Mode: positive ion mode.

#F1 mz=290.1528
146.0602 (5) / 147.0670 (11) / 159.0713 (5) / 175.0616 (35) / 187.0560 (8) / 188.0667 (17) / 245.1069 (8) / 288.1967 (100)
Likely calcium adduct ion: CaC13H29NOCl+. tR 5.2 min.

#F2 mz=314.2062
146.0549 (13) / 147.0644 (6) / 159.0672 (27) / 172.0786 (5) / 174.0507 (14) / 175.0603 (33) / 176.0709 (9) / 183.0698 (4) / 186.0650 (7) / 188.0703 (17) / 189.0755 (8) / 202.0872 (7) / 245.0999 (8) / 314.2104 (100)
Likely magnesium adduct ion: MgC16H33NOCl+. tR 5.1 min.

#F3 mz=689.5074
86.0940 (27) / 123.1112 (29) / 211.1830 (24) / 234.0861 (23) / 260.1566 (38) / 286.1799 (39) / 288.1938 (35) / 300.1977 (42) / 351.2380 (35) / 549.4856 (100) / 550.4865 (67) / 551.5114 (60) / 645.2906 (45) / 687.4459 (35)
Tentatively CCCCCCC=CCCCCCCCC(=O)OC(COC(=O)CCCCCCCCCCCCCCC)COP(=O)(O)OCCC or a related isomer (C38H73O8P, [M+H]+). tR 7.2 min.

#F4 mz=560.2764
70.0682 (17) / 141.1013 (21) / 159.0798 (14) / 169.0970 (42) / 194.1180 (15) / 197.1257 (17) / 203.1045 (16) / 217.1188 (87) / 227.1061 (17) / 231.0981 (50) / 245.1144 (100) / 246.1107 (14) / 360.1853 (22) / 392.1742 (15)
Tentatively CC(N)C(=O)N1CCCC1C(=O)NC(Cc1ccccc1)C(=O)N1CCCC1C(=O)NC(CCC(=O)O)C(=O)O or a related isomer (C27H37N5O8, [M+H]+). A better scan would help confirm this. tR 2.2 min.
Peak formulas, by exact mass: m/z 360.1853 C14H26N5O6+ | m/z 231.0981 C9H15N2O5+ | m/z 227.1061 C15H15O2+ | m/z 217.1188 C9H17N2O4+ | m/z 197.1257 C5H17N4O4+ | m/z 194.1180 C11H16NO2+ | m/z 169.0970 C8H13N2O2+ | m/z 159.0798 C11H11O+ | m/z 141.1013 C7H13N2O+
Ranked candidates for C27H37N5O8 [M+H]+: CC(N)C(=O)N1CCCC1C(=O)NC(Cc1ccccc1)C(=O)N1CCCC1C(=O)NC(CCC(=O)O)C(=O)O (0.60) | not listed (0.40)

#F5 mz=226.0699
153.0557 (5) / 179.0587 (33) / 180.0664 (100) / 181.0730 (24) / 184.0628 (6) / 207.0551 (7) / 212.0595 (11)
[M+H]+ of C13H8N2O2, probably phenazine-1-carboxylic acid, O=C(O)c1cccc2nc3ccccc3nc12. Class: Diazanaphthalenes. What was isolated is the M+1 isotope of that ion. tR 3.8 min.

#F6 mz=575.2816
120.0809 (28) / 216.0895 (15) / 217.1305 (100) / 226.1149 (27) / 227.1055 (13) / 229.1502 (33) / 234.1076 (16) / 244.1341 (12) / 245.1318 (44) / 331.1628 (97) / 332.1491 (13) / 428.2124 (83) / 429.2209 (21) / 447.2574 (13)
Likely NC(=O)CCC(NC(=O)C1CCCN1C(=O)C1CCCN1C(=O)C(N)Cc1ccccc1)C(=O)NC(CO)C(=O)O or a close isomer (C27H38N6O8, [M+H]+). Class: Polypeptides. tR 2.2 min.
Peak formulas, by exact mass: m/z 245.1318 C19H17+ | m/z 244.1341 C15H18NO2+ | m/z 234.1076 C8H16N3O5+ | m/z 226.1149 C5H16N5O5+ | m/z 217.1305 C8H17N4O3+ | m/z 120.0809 C8H10N+
Ranked candidates for C27H38N6O8 [M+H]+: NC(=O)CCC(NC(=O)C1CCCN1C(=O)C1CCCN1C(=O)C(N)Cc1ccccc1)C(=O)NC(CO)C(=O)O (0.72) | not listed (0.28)

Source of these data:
Species: Pseudomonas aeruginosa
Mass spectrometer: microTOF LC
Preparation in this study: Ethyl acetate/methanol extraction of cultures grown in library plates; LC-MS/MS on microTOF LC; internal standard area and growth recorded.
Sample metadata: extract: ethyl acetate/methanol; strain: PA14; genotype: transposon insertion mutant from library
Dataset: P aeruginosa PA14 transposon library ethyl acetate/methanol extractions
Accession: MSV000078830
